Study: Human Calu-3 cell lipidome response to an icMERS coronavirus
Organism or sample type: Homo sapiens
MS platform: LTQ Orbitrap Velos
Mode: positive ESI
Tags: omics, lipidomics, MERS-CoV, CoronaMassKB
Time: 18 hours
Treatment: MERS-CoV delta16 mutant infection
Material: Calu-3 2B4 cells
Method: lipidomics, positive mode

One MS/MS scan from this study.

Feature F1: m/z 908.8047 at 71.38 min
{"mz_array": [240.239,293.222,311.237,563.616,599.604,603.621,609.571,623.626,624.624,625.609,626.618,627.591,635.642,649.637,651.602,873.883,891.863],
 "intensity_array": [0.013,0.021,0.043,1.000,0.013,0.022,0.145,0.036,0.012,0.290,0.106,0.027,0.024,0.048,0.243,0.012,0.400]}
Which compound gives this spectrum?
Ion formula probably C59H106NO5+. Another ion of the same compound would help confirm this.
